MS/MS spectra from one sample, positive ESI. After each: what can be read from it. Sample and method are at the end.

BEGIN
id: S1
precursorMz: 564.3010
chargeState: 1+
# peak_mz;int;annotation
87.0446;0.541;C4H7O2+
89.0602;0.188;C4H9O2+
103.0394;1.000;C4H7O3+
131.0704;0.294;C6H11O3+
133.0652;0.070;C9H9O+
133.0860;0.110;C6H13O3+
145.0650;0.056;C10H9O+
147.0653;0.107;C6H11O4+
147.0798;0.079;C10H11O+
173.0961;0.113;C12H13O+
175.0965;0.231;C8H15O4+
187.1116;0.408;C13H15O+
200.0826;0.059;
201.1277;0.064;C14H17O+
215.1066;0.216;C14H15O2+
233.1169;0.166;C14H17O3+
259.1326;0.117;C16H19O3+
277.1432;0.238;C16H21O4+
291.1585;0.057;
303.1601;0.072;C18H23O4+
321.1702;0.109;
347.1857;0.079;
365.1956;0.067;
379.2114;0.116;
409.2223;0.064;
465.2494;0.164;C25H37O8+ (CH9NO4 lost)
511.2550;0.184;C26H39O10+ (2 H2O + NH3 lost)
529.2709;0.070;
END
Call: C26H46NO12+; most likely C26H42O12 as [M+NH4]+. No structure assigned. Observed at 6.4 min.

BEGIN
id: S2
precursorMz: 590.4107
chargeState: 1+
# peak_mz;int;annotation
87.0447;0.147;C4H7O2+
89.0602;1.000;C4H9O2+
107.0859;0.049;C8H11+
115.0757;0.120;C6H11O2+
117.0912;0.953;C6H13O2+
133.0861;0.681;C6H13O3+
161.9402;0.056;
175.1331;0.423;C9H19O3+
177.1126;0.198;C8H17O4+
233.1757;0.179;C12H25O4+
235.9649;0.064;
283.1750;0.277;C12H27O7+
306.1426;0.071;
314.9625;0.055;
341.2166;0.105;
396.9382;0.062;
450.4536;0.060;
492.2188;0.065;
END
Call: Best ion formula, uncertain: C27H60NO12+. Observed at 6.4 min.

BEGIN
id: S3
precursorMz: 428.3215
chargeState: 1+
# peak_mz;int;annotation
87.0446;0.024;
95.0858;0.025;
97.0651;0.024;
99.0809;0.047;C6H11O+
101.0604;0.038;
103.0757;0.169;C5H11O2+
109.0653;0.024;
115.0757;0.099;C6H11O2+
117.0912;1.000;C6H13O2+
157.1015;0.020;
159.0799;0.022;
161.1172;0.072;C8H17O3+
175.1328;0.350;C9H19O3+
219.1600;0.041;C11H23O4+
233.1741;0.109;
237.1698;0.066;C11H25O5+ (C9H21NO3 lost)
259.1318;0.020;
295.2106;0.036;
329.1758;0.030;
347.1472;0.031;
347.1852;0.026;
365.1581;0.038;
375.1814;0.042;
393.1524;0.039;
393.1950;0.030;
400.1819;0.037;
411.2954;0.179;C20H43O8+ (NH3 lost)
428.3184;0.044;C20H46NO8+ precursor
END
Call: C20H46NO8+; most likely C20H42O8 as [M+NH4]+. No structure assigned. This scan alone may not settle the call. Observed at 6.4 min.

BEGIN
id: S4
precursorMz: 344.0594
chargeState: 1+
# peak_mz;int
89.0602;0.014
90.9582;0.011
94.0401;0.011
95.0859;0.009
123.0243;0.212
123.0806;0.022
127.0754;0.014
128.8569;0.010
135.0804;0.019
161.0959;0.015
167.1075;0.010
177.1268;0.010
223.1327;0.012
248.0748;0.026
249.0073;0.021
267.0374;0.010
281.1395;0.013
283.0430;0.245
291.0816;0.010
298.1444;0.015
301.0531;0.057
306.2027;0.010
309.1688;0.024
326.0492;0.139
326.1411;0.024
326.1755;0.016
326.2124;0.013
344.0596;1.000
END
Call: Precursor loses H2O to 326.0492. Fragments with one fitting formula: 135.0804 C9H11O+, 127.0754 C7H11O2+, 123.0806 C8H11O+, 89.0602 C4H9O2+. Observed at 6.4 min.

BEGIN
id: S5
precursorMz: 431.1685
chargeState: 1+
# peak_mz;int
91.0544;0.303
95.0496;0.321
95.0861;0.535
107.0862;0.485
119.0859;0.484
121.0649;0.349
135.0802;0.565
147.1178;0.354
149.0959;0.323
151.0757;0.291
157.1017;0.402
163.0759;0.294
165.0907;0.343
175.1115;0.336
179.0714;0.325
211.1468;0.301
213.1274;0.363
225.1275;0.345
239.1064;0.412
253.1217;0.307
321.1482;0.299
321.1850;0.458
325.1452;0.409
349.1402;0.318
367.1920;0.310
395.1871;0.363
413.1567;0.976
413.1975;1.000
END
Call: Fragments with one fitting formula: 157.1017 C12H13+, 151.0757 C9H11O2+, 121.0649 C8H9O+, 119.0859 C9H11+, 107.0862 C8H11+, 95.0861 C7H11+, 95.0496 C6H7O+, 91.0544 C7H7+. Possible markers: 91.0544 (benzyl or tropylium). Observed at 6.4 min.

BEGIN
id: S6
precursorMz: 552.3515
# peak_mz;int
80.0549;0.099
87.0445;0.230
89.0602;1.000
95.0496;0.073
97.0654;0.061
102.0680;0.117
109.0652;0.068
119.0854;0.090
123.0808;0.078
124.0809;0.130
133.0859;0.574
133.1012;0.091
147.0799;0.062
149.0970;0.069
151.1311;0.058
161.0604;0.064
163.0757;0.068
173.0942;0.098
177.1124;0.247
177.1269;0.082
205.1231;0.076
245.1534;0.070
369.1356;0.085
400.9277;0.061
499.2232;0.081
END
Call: Candidate ion formulas, none certain: C30H50NO8+ (71% of fragment height). Fragments with one fitting formula: 133.1012 C10H13+, 133.0859 C6H13O3+, 123.0808 C8H11O+, 119.0854 C9H11+, 109.0652 C7H9O+, 97.0654 C6H9O+, 95.0496 C6H7O+, 89.0602 C4H9O2+, 87.0445 C4H7O2+. Possible markers: 133.0859 (polyethylene glycol unit), 89.0602 (polyethylene glycol unit). Observed at 6.4 min.

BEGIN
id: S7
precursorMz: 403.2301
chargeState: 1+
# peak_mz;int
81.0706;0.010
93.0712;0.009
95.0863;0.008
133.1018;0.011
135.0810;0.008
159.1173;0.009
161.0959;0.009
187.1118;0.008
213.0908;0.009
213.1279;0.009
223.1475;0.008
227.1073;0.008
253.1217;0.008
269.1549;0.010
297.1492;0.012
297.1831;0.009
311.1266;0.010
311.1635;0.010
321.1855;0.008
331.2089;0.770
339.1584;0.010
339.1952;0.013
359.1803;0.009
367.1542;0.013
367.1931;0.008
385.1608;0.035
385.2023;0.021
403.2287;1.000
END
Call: Candidate ion formulas, none certain: C24H35O3S+ (55% of fragment height). Observed at 6.4 min.

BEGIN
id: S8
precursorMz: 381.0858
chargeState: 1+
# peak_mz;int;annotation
101.0601;0.117;
107.0861;0.025;
121.0653;0.024;
121.1017;0.024;
123.0804;0.028;
131.0706;0.066;
147.0808;0.021;
149.0963;0.022;
153.0698;0.102;C12H9+
163.0546;0.021;
167.0717;0.024;
178.0780;0.078;
180.0809;0.383;C13H10N+
190.0651;0.348;C14H8N+ (C4H6ClN5O2 lost)
191.0723;0.031;
192.0675;0.058;
196.0751;0.021;
205.0761;0.034;
206.0838;0.229;C14H10N2+•
207.0916;1.000;C14H11N2+ (C4H3ClN4O2 lost)
235.0977;0.969;C14H11N4+ (C4H3ClN2O2 lost)
243.1384;0.026;
271.1691;0.031;
317.1772;0.025;
346.1751;0.022;
363.1823;0.027;
364.1823;0.034;
381.0863;0.031;C18H14ClN6O2+ precursor
END
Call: [M+H]+ of C18H13ClN6O2; a weak lead is O=C(O)c1c(Cl)ncn1Cc1ccc(-c2ccccc2-c2nn[nH]n2)cc1 or something close to it. Observed at 6.5 min.
Structure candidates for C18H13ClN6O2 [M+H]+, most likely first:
O=C(O)c1c(Cl)ncn1Cc1ccc(-c2ccccc2-c2nn[nH]n2)cc1 0.18
O=c1[nH]c(=O)n(Cc2ccc(-c3ccccc3-c3nn[nH]n3)cc2)cc1Cl (in silico) 0.03
not listed 0.79

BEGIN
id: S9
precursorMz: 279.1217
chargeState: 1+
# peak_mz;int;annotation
87.0808;0.200;C5H11O+ (C10H8O4 lost)
119.0856;0.135;C9H11+ (C6H8O5 lost)
125.0583;0.099;
131.0858;0.136;C10H11+ (C5H8O5 lost)
143.0856;0.102;C11H11+ (C4H8O5 lost)
145.1014;0.134;C11H13+ (C4H6O5 lost)
147.0809;0.113;C10H11O+ (C5H8O4 lost)
149.0233;0.142;C8H5O3+ (C7H14O2 lost)
156.0936;0.117;C12H12+•
157.1010;0.110;C12H13+ (C3H6O5 lost)
159.1168;0.575;C12H15+ (C3H4O5 lost)
161.0967;0.130;C11H13O+ (C4H6O4 lost)
171.1166;0.350;C13H15+ (C2H4O5 lost)
173.0957;0.153;C12H13O+ (C3H6O4 lost)
174.1043;0.152;C12H14O+•
187.1115;0.328;C13H15O+ (C2H4O4 lost)
189.1273;0.941;C13H17O+ (C2H2O4 lost)
195.0626;0.140;
199.1114;0.116;C14H15O+ (CH4O4 lost)
205.1229;0.095;C13H17O2+ (C2H2O3 lost)
215.1066;0.741;C14H15O2+ (CH2O2 + H2O lost)
219.0569;0.143;
219.1370;0.130;
233.1167;0.349;
243.1009;0.186;
261.1125;0.417;C15H17O4+ (H2O lost)
261.1486;0.118;
279.1218;1.000;C15H19O5+ precursor
END
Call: Best ion formula, uncertain: C15H19O5+. This scan alone may not settle the call. Observed at 6.5 min.

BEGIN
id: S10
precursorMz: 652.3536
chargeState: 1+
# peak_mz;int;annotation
87.0446;0.418;C4H7O2+
89.0604;0.203;C4H9O2+
103.0393;1.000;C4H7O3+
103.0757;0.082;C5H11O2+
113.0604;0.060;C6H9O2+
131.0708;0.130;C6H11O3+
133.0652;0.096;C9H9O+
133.0861;0.149;C6H13O3+
147.0653;0.129;C6H11O4+
147.0807;0.060;C10H11O+
159.0813;0.048;C11H11O+
173.0964;0.104;C12H13O+
175.0971;0.101;C8H15O4+
187.1116;0.307;C13H15O+
199.1122;0.043;C14H15O+
213.1278;0.060;C15H17O+
215.1065;0.187;C14H15O2+
231.1376;0.063;C15H19O2+
233.1163;0.175;
259.1324;0.100;
277.1431;0.226;C16H21O4+
303.1591;0.074;C18H23O4+
321.1702;0.130;C18H25O5+
347.1848;0.068;
365.1956;0.094;
409.2209;0.066;
453.2509;0.049;
599.3066;0.046;C30H47O12+ (2 H2O + NH3 lost)
END
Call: Best ion formula, uncertain: C30H54NO14+. This spectrum alone may not be enough to confirm it. Observed at 6.5 min.

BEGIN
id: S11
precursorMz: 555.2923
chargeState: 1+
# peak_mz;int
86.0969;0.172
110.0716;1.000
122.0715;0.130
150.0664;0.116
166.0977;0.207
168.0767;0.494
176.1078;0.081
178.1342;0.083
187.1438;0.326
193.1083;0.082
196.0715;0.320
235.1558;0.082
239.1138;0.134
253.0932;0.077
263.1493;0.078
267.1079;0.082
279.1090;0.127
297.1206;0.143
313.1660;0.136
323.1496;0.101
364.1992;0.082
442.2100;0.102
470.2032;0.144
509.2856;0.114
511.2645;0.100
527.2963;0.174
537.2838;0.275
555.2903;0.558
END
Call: Precursor loses H2O to 537.2838. Fragments with one fitting formula: 168.0767 C7H10N3O2+, 166.0977 C8H12N3O+, 122.0715 C6H8N3+, 110.0716 C5H8N3+, 86.0969 C5H12N+. Possible markers: 110.0716 (histidine immonium), 86.0969 (leucine or isoleucine immonium). Observed at 6.6 min.

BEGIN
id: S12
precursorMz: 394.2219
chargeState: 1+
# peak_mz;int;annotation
95.0500;0.025;
107.0497;0.028;
119.0856;0.025;
133.1009;0.030;
135.0804;0.561;C9H11O+
177.0899;0.025;
209.1172;1.000;C12H17O3+ (C9H15NO3 lost)
227.1416;0.031;
271.1344;0.024;
285.1494;0.025;
295.1703;0.023;
299.1285;0.032;
299.1634;0.028;
301.1411;0.023;
313.1073;0.029;
313.1433;0.043;C19H21O4+ (C2H11NO2 lost)
313.1771;0.028;
315.1580;0.026;
330.1755;0.024;
331.1540;0.089;C19H23O5+ (C2H9NO lost)
331.1902;0.033;
341.1388;0.033;
341.1761;0.043;C21H25O4+ (2 H2O + NH3 lost)
359.1480;0.088;
359.1861;0.064;C21H27O5+ (H2O + NH3 lost)
376.1798;0.028;
377.1559;0.101;
377.1967;0.066;C21H29O6+ (NH3 lost)
END
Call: [M+NH4]+ of C21H28O6; probably Bisphenol A bis(2,3-dihydroxypropyl) ether, CC(C)(c1ccc(OCC(O)CO)cc1)c1ccc(OCC(O)CO)cc1 or a near isomer. Likely class: Benzene and substituted derivatives. Observed at 6.6 min.
Structure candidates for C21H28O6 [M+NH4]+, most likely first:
Bisphenol A bis(2,3-dihydroxypropyl) ether, CC(C)(c1ccc(OCC(O)CO)cc1)c1ccc(OCC(O)CO)cc1 0.44
not listed 0.56

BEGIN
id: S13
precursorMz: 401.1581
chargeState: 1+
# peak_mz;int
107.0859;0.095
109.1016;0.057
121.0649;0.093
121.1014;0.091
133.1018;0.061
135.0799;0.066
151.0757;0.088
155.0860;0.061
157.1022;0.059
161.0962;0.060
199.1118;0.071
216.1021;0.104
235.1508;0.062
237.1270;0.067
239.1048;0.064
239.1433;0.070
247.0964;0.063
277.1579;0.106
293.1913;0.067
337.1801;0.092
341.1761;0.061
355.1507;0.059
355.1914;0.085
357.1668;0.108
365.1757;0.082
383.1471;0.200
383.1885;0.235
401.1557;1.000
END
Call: Fragments with one fitting formula: 155.0860 C12H11+, 151.0757 C9H11O2+, 133.1018 C10H13+, 121.1014 C9H13+, 121.0649 C8H9O+, 109.1016 C8H13+, 107.0859 C8H11+. Observed at 6.7 min.

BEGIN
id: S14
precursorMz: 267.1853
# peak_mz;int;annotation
81.0703;0.029;C6H9+ (C12H14N2 lost)
95.0858;0.035;C7H11+ (C11H12N2 lost)
107.0859;0.049;C8H11+ (C10H12N2 lost)
109.1015;0.042;C8H13+ (C10H10N2 lost)
119.0857;0.035;C9H11+ (C9H12N2 lost)
121.1016;0.033;C9H13+ (C9H10N2 lost)
123.0805;0.037;
133.1010;0.039;C10H13+ (C8H10N2 lost)
145.1011;0.039;C11H13+ (C7H10N2 lost)
147.1167;0.035;C11H15+ (C7H8N2 lost)
161.0959;0.030;
161.1327;0.069;C12H17+ (C6H6N2 lost)
165.0911;0.029;
166.0654;0.115;C12H8N+ (C6H15N lost)
167.0725;0.031;
182.0840;0.033;
183.0916;0.234;C12H11N2+ (C6H12 lost)
185.1321;0.040;C14H17+ (C4H6N2 lost)
189.1276;0.045;
191.1067;0.035;
203.1431;0.052;
207.1372;0.052;
221.1530;0.067;
225.1388;0.495;C15H17N2+ (C3H6 lost)
231.1385;0.051;
249.1481;0.097;
252.1623;0.071;C17H20N2+•
267.1854;1.000;C18H23N2+ precursor
END
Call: C18H23N2+; most likely C18H22N2 as [M+H]+. No structure assigned. Observed at 6.7 min.
Structure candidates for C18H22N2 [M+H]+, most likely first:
N-[2,6-di(propan-2-yl)phenyl]-1-pyridin-2-ylmethanimine, CC(C)c1cccc(C(C)C)c1N=Cc1ccccn1 0.10
not listed 0.90

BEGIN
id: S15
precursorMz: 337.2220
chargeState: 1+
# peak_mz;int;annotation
87.0446;1.000;C4H7O2+
95.0860;0.070;C7H11+
107.0860;0.122;C8H11+
109.0651;0.088;C7H9O+
117.0914;0.400;C6H13O2+
119.0858;0.144;C9H11+
121.1014;0.067;C9H13+
133.1017;0.094;C10H13+
135.0810;0.078;C9H11O+
145.1016;0.080;C11H13+ (C5H20O7 lost)
147.0796;0.065;
149.0962;0.084;C10H13O+ (C6H20O6 lost)
151.0750;0.065;C9H11O2+ (C7H22O5 lost)
157.1015;0.120;C12H13+ (C4H20O7 lost)
159.1173;0.060;C12H15+ (C4H18O7 lost)
171.1166;0.061;C13H15+ (C3H18O7 lost)
227.1447;0.063;
245.1527;0.120;
273.1497;0.122;
279.1578;0.064;
291.1590;0.079;
301.1467;0.081;
301.1798;0.139;
301.2132;0.070;
305.1297;0.060;
319.1542;0.168;
319.1915;0.066;
320.1547;0.070;
END
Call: Best ion formula, uncertain: C16H33O7+. Another ion of the same compound would help confirm this. Observed at 6.8 min.

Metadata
Source given for the study: environmental samples
Mass spectrometer: Q Exactive
Preparation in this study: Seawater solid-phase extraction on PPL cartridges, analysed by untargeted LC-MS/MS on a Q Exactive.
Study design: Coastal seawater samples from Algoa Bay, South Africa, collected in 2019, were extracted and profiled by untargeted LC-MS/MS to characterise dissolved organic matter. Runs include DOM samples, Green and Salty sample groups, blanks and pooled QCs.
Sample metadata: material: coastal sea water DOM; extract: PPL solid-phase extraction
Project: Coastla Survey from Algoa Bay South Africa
